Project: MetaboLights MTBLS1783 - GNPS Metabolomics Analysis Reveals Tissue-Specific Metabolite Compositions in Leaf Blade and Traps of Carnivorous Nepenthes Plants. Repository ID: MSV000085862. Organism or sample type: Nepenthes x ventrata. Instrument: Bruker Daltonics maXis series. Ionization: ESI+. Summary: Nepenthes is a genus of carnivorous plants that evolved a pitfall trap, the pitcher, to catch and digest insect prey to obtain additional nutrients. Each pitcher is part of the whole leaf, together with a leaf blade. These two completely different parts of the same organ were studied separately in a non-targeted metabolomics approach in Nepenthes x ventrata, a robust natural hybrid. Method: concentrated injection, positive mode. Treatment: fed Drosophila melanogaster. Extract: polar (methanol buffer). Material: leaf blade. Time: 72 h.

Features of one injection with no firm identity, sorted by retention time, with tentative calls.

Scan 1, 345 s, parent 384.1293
Weak, 0-15%: [81.068 / 146.057 / 149.026 / 163.056 / 177.056 / 186.058 / 205.975 / 222.138 / 223.079 / 276.088 / 384.125 [C17H22NO9+ precursor]]
Strong, 15-100%: [162.054 [C9H8NO2+] / 190.050 [C10H8NO3+ loss of C7H14O6] / 222.077]
-> The ion is C17H22NO9+. This scan alone may not settle the call. (p = 0.91)

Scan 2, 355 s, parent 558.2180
Weak, 0-15%: [107.085 [C8H11+] / 121.064 [C8H9O+] / 141.079 / 153.019 / 153.040 / 183.036 / 211.125 / 287.060 [C8H15O11+] / 408.089 [C15H20O13+•] / 433.098 [C17H21O13+ loss of C8H15N]]
Strong, 15-100%: [123.044 [C7H7O2+] / 131.084 [C10H11+] / 149.093 / 209.117 [C12H17O3+]]
-> Ion C25H36NO13+, likely [M+NH4]+ of C25H32O13; structure open. This scan alone may not settle the call. (p = 0.74).
Candidates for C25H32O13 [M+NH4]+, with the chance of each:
- O=C(O)CC1CCC(=O)C1CC=CCCOC1OC(COC(=O)c2cc(O)c(O)c(O)c2)C(O)C(O)C1O 0.09
- CC(C=CCC1C(=O)CCC1CC(=O)O)OC1OC(COC(=O)c2cc(O)c(O)c(O)c2)C(O)C(O)C1O 0.05
- not listed 0.86

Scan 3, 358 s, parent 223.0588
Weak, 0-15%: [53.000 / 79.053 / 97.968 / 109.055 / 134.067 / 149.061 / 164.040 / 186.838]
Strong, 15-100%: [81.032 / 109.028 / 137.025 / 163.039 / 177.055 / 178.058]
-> The ion is C11H11O5+. This scan alone may not settle the call.

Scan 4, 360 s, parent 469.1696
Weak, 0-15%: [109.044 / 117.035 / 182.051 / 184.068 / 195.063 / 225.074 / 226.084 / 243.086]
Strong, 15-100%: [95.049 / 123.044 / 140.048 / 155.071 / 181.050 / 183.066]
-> The ion is C22H29O11+. This scan alone may not settle the call.

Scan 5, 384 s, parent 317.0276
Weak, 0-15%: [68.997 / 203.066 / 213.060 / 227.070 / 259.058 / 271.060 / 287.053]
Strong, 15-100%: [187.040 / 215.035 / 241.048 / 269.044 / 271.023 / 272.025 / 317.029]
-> Best ion formula, uncertain: C15H9O8+.

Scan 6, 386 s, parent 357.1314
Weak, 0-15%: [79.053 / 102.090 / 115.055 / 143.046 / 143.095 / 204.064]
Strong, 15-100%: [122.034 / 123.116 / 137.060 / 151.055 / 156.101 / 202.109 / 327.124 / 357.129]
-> Best ion formula, uncertain: C20H21O6+. This scan alone may not settle the call.

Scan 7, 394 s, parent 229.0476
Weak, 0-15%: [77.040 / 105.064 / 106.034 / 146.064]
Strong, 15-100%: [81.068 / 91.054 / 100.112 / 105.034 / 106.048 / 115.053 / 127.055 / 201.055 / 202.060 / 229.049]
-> The ion is C13H9O4+. This scan alone may not settle the call.

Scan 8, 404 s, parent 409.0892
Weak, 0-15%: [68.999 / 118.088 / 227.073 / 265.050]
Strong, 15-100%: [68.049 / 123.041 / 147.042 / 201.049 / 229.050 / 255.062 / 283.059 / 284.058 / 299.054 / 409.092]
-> Best ion formula, uncertain: C22H17O8+. This scan alone may not settle the call. Much of the strong signal is not assigned to this ion.

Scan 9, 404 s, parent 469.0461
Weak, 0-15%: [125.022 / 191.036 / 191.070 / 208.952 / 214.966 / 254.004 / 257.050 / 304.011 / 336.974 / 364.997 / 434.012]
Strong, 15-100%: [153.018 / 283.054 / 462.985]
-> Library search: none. Ranked ion formulas (unconfirmed): C11H20N4NaO11P2+ (90% of fragment height).

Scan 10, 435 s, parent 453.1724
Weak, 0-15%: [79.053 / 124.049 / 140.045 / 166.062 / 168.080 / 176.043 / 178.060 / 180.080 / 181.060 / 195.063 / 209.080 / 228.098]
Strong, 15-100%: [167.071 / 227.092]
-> Best ion formula, uncertain: C22H29O10+. This scan alone may not settle the call.

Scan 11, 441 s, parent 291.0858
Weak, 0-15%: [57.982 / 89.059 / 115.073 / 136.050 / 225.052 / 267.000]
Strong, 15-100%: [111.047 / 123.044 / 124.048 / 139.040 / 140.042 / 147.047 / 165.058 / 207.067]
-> [M+H]+ of C15H14O6; a weak lead is epicatechin, Oc1cc(O)c2c(c1)OC(c1ccc(O)c(O)c1)C(O)C2 or something close to it.

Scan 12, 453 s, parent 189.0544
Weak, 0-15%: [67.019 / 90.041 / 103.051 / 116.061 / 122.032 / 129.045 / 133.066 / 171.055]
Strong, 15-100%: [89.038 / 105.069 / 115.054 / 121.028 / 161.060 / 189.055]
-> The ion is C11H9O3+. This scan alone may not settle the call.

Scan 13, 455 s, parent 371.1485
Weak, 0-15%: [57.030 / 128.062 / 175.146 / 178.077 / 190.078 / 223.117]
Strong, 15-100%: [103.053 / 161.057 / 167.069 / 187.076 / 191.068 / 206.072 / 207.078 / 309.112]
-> Best ion formula, uncertain: C21H23O6+. This scan alone may not settle the call.

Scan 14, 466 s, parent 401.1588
Strong, 15-100%: [107.049 [C7H7O+] / 144.057 [C10H8O+•] / 156.057 [C11H8O+•] / 167.070 [C9H11O3+] / 208.052 [C14H8O2+•] / 217.083 / 218.074 / 247.096 [C14H15O4+ loss of C8H10O3] / 254.060 / 269.079 [C16H13O4+ loss of C6H12O3] / 315.088 / 330.110 [C18H18O6+•] / 331.118 [C18H19O6+ loss of C4H6O] / 383.147 [C22H23O6+ loss of H2O]]
-> Best ion formula, uncertain: C22H25O7+. Likely class: Furanoid lignans. (p = 0.87).
Candidates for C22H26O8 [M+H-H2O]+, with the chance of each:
- syringaresinol, COc1cc(C2OCC3C(c4cc(OC)c(O)c(OC)c4)OCC23)cc(OC)c1O 0.30
- not listed 0.70

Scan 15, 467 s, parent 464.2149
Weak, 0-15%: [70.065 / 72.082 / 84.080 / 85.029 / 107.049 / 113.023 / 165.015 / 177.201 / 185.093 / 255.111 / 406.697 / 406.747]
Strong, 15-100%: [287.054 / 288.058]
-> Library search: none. No formula scored well. Low-mass fragments fit 113.023 C5H5O3+, 85.029 C4H5O2+, 84.080 C5H10N+, 70.065 C4H8N+.

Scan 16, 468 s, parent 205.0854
Weak, 0-15%: [116.059 / 155.061 / 173.070]
Strong, 15-100%: [89.038 [C7H5+ loss of C5H8O3] / 91.055 [C7H7+ loss of C5H6O3] / 102.047 [C8H6+•] / 115.054 [C9H7+ loss of C3H6O3] / 117.069 [C9H9+ loss of C3H4O3] / 130.041 [C9H6O+•] / 145.065 [C10H9O+ loss of C2H4O2] / 157.027 / 190.061 / 190.093 / 191.064]
-> Best ion formula, uncertain: C12H13O3+. (p = 0.72)

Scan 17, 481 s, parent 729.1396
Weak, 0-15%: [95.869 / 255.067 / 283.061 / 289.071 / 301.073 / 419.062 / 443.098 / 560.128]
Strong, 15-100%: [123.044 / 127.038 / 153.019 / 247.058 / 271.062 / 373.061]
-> The ion is C37H29O16+. This scan alone may not settle the call.

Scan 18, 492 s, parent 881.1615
Weak, 0-15%: [123.043 [C7H7O2+] / 127.037 / 154.022 / 233.079 [C13H13O4+] / 272.062 / 283.054 / 331.038 / 409.098 / 433.093 [C21H21O8S+]]
Strong, 15-100%: [153.019 / 247.065 [C6H15O10+] / 271.062 [C12H15O5S+] / 287.060 [C8H15O11+] / 441.082]
-> Best ion formula, uncertain: C34H41O25S+. (p = 0.82)

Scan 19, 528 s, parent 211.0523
Weak, 0-15%: [79.056 / 90.034 [C6H4N+ loss of C3H7NO2S] / 105.043 / 108.087 / 120.044 [C7H6NO+ loss of C2H5NOS] / 132.064 / 133.073 / 135.015 / 147.055 [C8H7N2O+ loss of CH4OS]]
Strong, 15-100%: [78.046 [C6H6+•] / 131.060 [C8H7N2+ loss of CH4O2S] / 151.033 [C7H7N2S+ loss of C2H4O2] / 179.027 [C8H7N2OS+ loss of CH4O] / 180.027]
-> Ion C9H11N2O2S+, likely [M+H]+ of C9H10N2O2S; structure open. (p = 0.82)

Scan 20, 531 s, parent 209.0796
Strong, 15-100%: [45.034 [C2H5O+ loss of C9H8O3] / 55.017 [C3H3O+ loss of C8H10O3] / 77.038 [C6H5+ loss of C5H8O4] / 79.054 [C6H7+ loss of C5H6O4] / 91.053 / 93.033 [C6H5O+ loss of C5H8O3] / 94.040 [C6H6O+•] / 105.046 / 106.040 [C7H6O+•] / 107.048 [C7H7O+ loss of C4H6O3] / 121.065 [C8H9O+ loss of C3H4O3] / 122.071 / 149.060 [C9H9O2+ loss of C2H4O2] / 179.027]
-> Ion C11H13O4+, likely [M+H]+ of C11H12O4; structure open. (p = 0.82)

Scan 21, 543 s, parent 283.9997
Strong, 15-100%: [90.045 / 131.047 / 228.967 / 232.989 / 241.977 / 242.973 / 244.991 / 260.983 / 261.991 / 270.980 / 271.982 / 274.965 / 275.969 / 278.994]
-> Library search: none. No formula scored well.

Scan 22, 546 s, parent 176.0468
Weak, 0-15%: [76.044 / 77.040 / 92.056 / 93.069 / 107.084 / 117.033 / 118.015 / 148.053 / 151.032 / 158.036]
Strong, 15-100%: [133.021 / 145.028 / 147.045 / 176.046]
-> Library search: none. No formula scored well. Neutral losses: H2O to 158.036, CO to 148.053. Low-mass fragments fit 93.069 C7H9+.

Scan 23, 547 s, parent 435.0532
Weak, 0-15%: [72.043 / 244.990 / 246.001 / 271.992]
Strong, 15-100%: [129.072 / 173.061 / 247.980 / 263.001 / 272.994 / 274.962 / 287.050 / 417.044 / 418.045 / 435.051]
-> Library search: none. Ranked ion formulas (unconfirmed): C16H15F3N2O7P+ (85% of fragment height). Neutral losses: H2O to 417.044.

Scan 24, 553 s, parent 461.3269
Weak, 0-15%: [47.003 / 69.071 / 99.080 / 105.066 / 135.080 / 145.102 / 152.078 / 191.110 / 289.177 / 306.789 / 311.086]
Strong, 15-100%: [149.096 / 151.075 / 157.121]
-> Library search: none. No formula scored well. Low-mass fragments fit 149.096 C10H13O+, 135.080 C9H11O+, 99.080 C6H11O+.

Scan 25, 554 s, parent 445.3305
Weak, 0-15%: [109.102 / 123.080 [C8H11O+] / 125.091 / 151.106 / 155.139 / 163.113 / 177.089 / 191.108 / 207.032 / 242.098 / 291.093 / 334.213]
Strong, 15-100%: [151.075 [C9H11O2+] / 152.078]
-> Best ion formula, uncertain: C28H45O4+. Likely class: Prenol lipids. (p = 0.60)

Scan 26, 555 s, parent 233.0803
Weak, 0-15%: [76.032 / 77.038 [C6H5+ loss of C7H8O4] / 92.058 / 107.050 / 115.053 [C9H7+ loss of C4H6O4] / 116.061 / 118.071 / 145.065 [C10H9O+ loss of C3H4O3] / 148.053 / 155.061 / 192.075]
Strong, 15-100%: [102.045 [C8H6+•] / 176.047 [C10H8O3+•] / 191.069 [C11H11O3+ loss of C2H2O]]
-> Ion C13H13O4+, likely [M+H]+ of C13H12O4; structure open. This scan alone may not settle the call. (p = 0.89)

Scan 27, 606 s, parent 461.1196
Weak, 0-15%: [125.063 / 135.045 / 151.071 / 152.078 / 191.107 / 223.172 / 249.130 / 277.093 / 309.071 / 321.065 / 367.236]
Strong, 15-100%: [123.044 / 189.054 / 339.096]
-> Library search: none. No formula scored well. Low-mass fragments fit 123.044 C7H7O2+.

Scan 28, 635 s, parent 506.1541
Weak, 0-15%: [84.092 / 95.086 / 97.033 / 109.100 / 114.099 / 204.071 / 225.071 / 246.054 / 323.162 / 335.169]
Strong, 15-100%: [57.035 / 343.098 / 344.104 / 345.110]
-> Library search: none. No formula scored well. Neutral losses: C6H10O5 to 344.104. Low-mass fragments fit 109.100 C8H13+, 95.086 C7H11+.

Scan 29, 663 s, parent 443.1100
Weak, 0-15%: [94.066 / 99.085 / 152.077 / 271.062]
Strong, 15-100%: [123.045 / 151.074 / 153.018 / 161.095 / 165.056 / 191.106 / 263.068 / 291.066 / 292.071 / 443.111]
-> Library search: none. No formula scored well.
